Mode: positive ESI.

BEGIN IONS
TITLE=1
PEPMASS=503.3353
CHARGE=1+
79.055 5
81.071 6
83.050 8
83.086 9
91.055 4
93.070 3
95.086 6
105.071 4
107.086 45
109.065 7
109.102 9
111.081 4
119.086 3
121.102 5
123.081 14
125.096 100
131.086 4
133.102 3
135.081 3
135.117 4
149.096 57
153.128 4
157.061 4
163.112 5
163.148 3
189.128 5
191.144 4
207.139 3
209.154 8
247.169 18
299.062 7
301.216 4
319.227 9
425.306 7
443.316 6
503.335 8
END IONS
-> Tentative composition C30H47O6+. A better scan would help confirm this. Confidence 0.62. Retention time: 806 s.

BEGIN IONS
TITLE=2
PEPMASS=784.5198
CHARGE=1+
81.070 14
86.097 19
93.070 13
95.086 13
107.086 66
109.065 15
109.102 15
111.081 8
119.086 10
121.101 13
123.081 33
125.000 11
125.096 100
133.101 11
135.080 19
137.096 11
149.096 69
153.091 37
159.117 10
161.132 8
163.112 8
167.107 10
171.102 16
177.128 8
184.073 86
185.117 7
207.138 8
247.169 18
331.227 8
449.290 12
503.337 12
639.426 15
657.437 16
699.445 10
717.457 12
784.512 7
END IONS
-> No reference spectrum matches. Formula: undetermined. Low-mass fragments fit 149.096 C10H13O+, 125.096 C8H13O+, 123.081 C8H11O+, 107.086 C8H11+, 86.097 C5H12N+. Retention time: 808 s.

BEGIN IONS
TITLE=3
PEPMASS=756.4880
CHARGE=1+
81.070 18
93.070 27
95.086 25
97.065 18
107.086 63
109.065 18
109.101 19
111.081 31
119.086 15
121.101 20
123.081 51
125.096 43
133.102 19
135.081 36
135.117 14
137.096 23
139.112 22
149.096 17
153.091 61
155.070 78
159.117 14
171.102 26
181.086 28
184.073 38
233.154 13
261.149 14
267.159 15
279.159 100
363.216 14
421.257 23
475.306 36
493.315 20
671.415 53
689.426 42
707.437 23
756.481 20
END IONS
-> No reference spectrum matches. Ranked ion formulas (unconfirmed): C40H70NO12+ (score 0.67, explains 96%). Low-mass fragments fit 155.070 C8H11O3+, 135.081 C9H11O+, 125.096 C8H13O+, 123.081 C8H11O+, 107.086 C8H11+. Retention time: 824 s.

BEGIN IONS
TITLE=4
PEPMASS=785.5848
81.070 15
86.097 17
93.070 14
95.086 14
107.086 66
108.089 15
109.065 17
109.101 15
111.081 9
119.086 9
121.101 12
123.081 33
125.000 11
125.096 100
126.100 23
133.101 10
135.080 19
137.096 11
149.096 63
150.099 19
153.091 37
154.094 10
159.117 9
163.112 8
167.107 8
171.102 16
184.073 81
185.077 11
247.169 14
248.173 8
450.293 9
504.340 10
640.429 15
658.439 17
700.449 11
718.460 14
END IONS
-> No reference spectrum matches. Formula: undetermined. Low-mass fragments fit 149.096 C10H13O+, 135.080 C9H11O+, 125.096 C8H13O+, 123.081 C8H11O+, 107.086 C8H11+. Retention time: 808 s.

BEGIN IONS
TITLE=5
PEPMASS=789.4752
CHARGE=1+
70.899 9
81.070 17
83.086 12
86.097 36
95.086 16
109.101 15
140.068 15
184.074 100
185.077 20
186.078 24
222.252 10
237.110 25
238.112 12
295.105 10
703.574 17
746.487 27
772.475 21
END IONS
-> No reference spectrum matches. Formula: undetermined. Low-mass fragments fit 109.101 C8H13+, 95.086 C7H11+, 86.097 C5H12N+, 83.086 C6H11+, 81.070 C6H9+. Retention time: 824 s.

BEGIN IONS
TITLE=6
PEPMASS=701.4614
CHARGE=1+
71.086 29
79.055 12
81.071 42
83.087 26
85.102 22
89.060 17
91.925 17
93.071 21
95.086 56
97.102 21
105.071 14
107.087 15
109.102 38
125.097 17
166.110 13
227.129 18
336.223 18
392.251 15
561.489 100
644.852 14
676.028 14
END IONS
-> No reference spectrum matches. Formula: undetermined. Low-mass fragments fit 97.102 C7H13+, 95.086 C7H11+, 93.071 C7H9+, 89.060 C4H9O2+, 85.102 C6H13+. Commonly read as 89.060 (polyethylene glycol unit), though other structures fit. Retention time: 820 s.

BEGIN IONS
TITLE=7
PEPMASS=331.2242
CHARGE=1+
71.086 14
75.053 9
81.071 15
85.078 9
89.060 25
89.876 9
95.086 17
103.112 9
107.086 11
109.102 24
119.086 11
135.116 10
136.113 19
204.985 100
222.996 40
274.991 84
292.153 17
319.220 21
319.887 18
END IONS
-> Tentative composition C19H32NaO3+. Another ion of the same compound would help confirm this. Much of the strong signal is not assigned to this ion. Retention time: 819 s.

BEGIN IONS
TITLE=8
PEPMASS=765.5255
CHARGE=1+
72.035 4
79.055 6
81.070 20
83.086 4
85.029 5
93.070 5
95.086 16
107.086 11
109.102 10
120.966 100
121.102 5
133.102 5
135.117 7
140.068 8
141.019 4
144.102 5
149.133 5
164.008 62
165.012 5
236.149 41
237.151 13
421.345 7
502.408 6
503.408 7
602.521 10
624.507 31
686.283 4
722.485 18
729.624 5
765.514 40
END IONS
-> Tentative composition C41H76NNaO8P+. The selected precursor is its M+1 isotope peak. Retention time: 809 s.

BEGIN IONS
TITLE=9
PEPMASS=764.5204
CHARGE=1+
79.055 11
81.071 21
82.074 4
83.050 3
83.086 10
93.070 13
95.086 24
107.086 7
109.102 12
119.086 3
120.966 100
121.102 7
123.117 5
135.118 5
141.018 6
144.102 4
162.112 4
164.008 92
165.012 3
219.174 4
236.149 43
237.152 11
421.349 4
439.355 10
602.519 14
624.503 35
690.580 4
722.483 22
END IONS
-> Composition C41H76NNaO8P+; not identified further. Confidence 0.95. Retention time: 813 s.

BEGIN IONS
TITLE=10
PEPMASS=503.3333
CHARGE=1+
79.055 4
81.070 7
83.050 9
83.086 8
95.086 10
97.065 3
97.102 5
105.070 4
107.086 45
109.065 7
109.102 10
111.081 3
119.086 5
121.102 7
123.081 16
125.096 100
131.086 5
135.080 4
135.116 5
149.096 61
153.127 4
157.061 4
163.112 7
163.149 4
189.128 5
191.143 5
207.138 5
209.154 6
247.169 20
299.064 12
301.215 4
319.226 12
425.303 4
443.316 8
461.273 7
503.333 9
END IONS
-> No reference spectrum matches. Ranked ion formulas (unconfirmed): C25H47N2O8+ (score 0.15, explains 84%). Low-mass fragments fit 149.096 C10H13O+, 125.096 C8H13O+, 123.081 C8H11O+, 109.102 C8H13+, 107.086 C8H11+. Retention time: 808 s.

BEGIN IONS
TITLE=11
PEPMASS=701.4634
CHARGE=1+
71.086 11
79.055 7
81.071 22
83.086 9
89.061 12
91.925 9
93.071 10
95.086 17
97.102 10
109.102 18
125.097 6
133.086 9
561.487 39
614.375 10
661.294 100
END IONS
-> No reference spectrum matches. Formula: undetermined. Low-mass fragments fit 133.086 C6H13O3+, 97.102 C7H13+, 95.086 C7H11+, 83.086 C6H11+, 81.071 C6H9+. Retention time: 815 s.

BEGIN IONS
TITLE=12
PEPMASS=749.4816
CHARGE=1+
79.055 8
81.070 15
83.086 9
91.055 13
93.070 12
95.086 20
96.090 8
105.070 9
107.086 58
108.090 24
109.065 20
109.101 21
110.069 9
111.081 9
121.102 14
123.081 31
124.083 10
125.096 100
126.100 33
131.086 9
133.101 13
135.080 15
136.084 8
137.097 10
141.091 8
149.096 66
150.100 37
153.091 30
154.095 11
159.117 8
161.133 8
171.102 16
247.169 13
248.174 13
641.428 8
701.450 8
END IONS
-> Tentative composition C42H69O11+. A better scan would help confirm this. Confidence 0.79. Retention time: 806 s.

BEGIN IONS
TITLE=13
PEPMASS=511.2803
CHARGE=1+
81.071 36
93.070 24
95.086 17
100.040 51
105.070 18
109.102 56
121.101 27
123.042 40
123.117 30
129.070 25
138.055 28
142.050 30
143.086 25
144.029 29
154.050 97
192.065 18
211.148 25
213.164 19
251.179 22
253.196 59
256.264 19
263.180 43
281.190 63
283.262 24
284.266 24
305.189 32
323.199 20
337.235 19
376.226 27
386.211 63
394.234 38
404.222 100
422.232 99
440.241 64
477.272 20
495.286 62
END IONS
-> Likely formula C29H38N2O6 ([M+H]+, ion C29H39N2O6+). Confidence 0.79. Retention time: 822 s.

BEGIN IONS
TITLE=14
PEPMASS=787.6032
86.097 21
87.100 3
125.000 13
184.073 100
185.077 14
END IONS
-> Tentative composition C44H85NO8P+. The selected precursor is its M+1 isotope peak. Confidence 0.85. Retention time: 818 s.

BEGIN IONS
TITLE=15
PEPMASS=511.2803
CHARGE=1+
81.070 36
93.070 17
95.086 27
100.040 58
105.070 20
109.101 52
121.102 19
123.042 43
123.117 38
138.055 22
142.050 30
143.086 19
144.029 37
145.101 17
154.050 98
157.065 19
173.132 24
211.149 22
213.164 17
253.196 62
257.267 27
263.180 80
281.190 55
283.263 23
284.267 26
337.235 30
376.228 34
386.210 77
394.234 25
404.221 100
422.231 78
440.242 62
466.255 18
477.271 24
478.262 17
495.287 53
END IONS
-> Likely formula C29H38N2O6 ([M+H]+, ion C29H39N2O6+). Confidence 0.79. Retention time: 825 s.

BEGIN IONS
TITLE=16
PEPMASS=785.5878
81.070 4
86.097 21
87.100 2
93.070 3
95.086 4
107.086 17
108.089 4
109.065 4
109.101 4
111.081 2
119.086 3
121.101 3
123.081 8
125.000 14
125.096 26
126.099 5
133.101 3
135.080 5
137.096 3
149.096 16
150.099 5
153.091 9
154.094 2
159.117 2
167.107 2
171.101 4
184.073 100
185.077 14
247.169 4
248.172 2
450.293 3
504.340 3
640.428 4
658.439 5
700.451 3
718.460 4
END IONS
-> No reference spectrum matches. Formula: undetermined. Low-mass fragments fit 149.096 C10H13O+, 125.096 C8H13O+, 123.081 C8H11O+, 107.086 C8H11+, 86.097 C5H12N+. Retention time: 812 s.

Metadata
Organism: Streptomyces clavuligerus
Mass spectrometer: Q Exactive
Genotype: nocE overexpression
Extract: methanol
Title: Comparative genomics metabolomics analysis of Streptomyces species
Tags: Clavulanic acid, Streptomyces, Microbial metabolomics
